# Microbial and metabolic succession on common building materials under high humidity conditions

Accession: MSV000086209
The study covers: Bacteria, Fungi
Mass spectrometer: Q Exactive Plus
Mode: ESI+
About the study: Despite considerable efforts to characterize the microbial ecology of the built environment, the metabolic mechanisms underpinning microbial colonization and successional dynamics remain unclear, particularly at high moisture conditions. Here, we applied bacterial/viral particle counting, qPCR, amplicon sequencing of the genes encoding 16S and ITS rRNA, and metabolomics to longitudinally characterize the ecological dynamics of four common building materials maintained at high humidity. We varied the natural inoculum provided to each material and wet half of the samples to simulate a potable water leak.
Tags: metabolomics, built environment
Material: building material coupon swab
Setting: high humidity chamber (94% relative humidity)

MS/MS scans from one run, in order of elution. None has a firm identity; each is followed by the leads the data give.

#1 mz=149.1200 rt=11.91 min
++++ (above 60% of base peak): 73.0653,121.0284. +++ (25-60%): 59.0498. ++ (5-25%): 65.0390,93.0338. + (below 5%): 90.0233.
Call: Not annotated.

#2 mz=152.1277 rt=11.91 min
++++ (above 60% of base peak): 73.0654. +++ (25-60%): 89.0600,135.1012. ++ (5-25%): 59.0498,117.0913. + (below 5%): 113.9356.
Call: Likely 2-(2-Ethoxyethoxy)ethanol, CCOCCOCCO (C6H14O3, [M+NH4]+). Confidence 0.81.
Annotated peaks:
- m/z 59.0498 C3H7O+
- m/z 73.0654 C4H9O+ from *CCOCC
- m/z 89.0600 C4H9O2+
- m/z 117.0913 C6H13O2+
- m/z 135.1012 C6H15O3+
Candidates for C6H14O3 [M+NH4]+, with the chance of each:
- 81% 2-(2-Ethoxyethoxy)ethanol, CCOCCOCCO
- 19% other

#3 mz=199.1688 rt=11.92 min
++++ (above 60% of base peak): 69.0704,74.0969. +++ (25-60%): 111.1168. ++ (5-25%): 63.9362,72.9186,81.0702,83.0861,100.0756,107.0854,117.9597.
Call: Ion C12H23O2+, likely [M+H]+ of C12H22O2; structure open.

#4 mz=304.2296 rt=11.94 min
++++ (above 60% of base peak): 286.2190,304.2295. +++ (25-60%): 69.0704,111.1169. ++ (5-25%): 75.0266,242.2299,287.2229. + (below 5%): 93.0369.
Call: Candidate ion formulas, none certain: C16H34NO2S+ (80% of fragment height). If right, neutral C16H33NO2S, [M+H]+. Under C16H34NO2S+: fragment formulas: 286.2190 C16H32NOS+, 111.1169 C8H15+, 93.0369 C3H9OS+, 75.0266 C3H7S+, 69.0704 C5H9+. Losses from the precursor: H2O to 286.2190.

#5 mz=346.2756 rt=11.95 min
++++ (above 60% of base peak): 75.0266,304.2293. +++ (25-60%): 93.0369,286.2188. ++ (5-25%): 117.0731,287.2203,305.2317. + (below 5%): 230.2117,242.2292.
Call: Candidate ion formulas, none certain: C19H40NO2S+ (82% of fragment height). Losses from the precursor: C3H6 to 304.2293.

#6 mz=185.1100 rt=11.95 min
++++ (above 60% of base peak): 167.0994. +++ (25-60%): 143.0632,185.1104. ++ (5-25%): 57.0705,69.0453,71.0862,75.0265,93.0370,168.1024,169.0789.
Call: Losses from the precursor: H2O to 167.0994, C3H6 to 143.0632. By mass alone: 71.0862 C5H11+, 69.0453 C3H5N2+, 57.0705 C4H9+.

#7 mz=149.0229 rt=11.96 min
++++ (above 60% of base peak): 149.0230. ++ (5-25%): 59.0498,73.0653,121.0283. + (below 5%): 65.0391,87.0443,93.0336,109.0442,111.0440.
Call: The ion is C8H5O3+.

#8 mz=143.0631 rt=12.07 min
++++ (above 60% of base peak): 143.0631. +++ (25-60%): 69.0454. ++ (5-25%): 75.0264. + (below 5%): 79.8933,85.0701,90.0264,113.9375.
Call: Ion C6H11N2S+, likely [M+H]+ of C6H10N2S; structure open. Likely class: Azoles. Confidence 0.87.
Annotated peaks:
- m/z 69.0454 C3H5N2+
- m/z 75.0264 C3H7S+
- m/z 143.0631 C6H11N2S+ (precursor)
Candidates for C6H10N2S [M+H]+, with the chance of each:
- 48% 3-imidazol-1-ylpropane-1-thiol, SCCCn1ccnc1
- 3% 1-imidazol-1-ylpropane-2-thiol, CC(S)Cn1ccnc1
- 49% other

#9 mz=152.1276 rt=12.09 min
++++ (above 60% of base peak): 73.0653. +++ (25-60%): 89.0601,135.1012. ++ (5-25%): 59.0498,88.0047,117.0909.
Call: Likely 2-(2-Ethoxyethoxy)ethanol, CCOCCOCCO (C6H14O3, [M+NH4]+). Confidence 0.81.
Annotated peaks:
- m/z 59.0498 C3H7O+
- m/z 73.0653 C4H9O+ from *CCOCC
- m/z 89.0601 C4H9O2+
- m/z 117.0909 C6H13O2+
- m/z 135.1012 C6H15O3+
Candidates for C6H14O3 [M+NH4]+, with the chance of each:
- 81% 2-(2-Ethoxyethoxy)ethanol, CCOCCOCCO
- 19% other

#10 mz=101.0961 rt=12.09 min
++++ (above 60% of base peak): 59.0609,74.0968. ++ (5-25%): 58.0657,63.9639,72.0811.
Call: By mass alone: 72.0811 C4H10N+, 59.0609 C2H7N2+, 58.0657 C3H8N+.

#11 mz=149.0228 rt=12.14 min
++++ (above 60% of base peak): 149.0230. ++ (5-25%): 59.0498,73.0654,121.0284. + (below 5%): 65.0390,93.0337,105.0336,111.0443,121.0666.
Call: The ion is C8H5O3+.

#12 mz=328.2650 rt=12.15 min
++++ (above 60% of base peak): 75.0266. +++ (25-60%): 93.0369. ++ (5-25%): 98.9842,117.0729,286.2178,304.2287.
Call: Candidate ion formulas, none certain: C19H38NOS+ (65% of fragment height). Losses from the precursor: C3H6 to 286.2178.

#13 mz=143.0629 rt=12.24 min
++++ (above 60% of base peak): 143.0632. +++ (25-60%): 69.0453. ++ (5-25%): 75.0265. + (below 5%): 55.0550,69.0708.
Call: Ion C6H11N2S+, likely [M+H]+ of C6H10N2S; structure open. Confidence 0.84.
Annotated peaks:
- m/z 55.0550 C4H7+
- m/z 69.0453 C3H5N2+
- m/z 69.0708 C5H9+
- m/z 75.0265 C3H7S+
- m/z 143.0632 C6H11N2S+ (precursor)
Candidates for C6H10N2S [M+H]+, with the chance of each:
- 13% 3-imidazol-1-ylpropane-1-thiol, SCCCn1ccnc1
- 3% 1-imidazol-1-ylpropane-2-thiol, CC(S)Cn1ccnc1
- 84% other

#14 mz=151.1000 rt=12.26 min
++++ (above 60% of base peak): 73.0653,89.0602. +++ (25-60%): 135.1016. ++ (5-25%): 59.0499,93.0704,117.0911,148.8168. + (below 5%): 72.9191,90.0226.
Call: By mass alone: 93.0704 C7H9+.

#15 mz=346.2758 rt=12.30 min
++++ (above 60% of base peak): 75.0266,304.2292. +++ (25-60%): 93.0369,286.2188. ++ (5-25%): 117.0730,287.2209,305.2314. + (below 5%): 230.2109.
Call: Candidate ion formulas, none certain: C19H40NO2S+ (80% of fragment height). Losses from the precursor: C3H6 to 304.2292.

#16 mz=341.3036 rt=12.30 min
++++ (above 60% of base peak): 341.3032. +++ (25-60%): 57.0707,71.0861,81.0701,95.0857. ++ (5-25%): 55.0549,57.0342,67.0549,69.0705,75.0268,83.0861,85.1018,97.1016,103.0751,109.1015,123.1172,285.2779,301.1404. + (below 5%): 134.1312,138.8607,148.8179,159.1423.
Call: Probably MG 18:0, C21H42O4, as [M+H-H2O]+. Confidence 0.80.
Annotated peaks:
- m/z 55.0549 C4H7+
- m/z 57.0342 C3H5O+
- m/z 57.0707 C4H9+
- m/z 67.0549 C5H7+
- m/z 69.0705 C5H9+
- m/z 71.0861 C5H11+
- m/z 81.0701 C6H9+
- m/z 83.0861 C6H11+
- m/z 85.1018 C6H13+
- m/z 95.0857 C7H11+
- m/z 97.1016 C7H13+
- m/z 103.0751 C5H11O2+
- m/z 109.1015 C8H13+
- m/z 123.1172 C9H15+
- m/z 285.2779 C18H37O2+
- m/z 341.3032 C21H41O3+ (precursor)
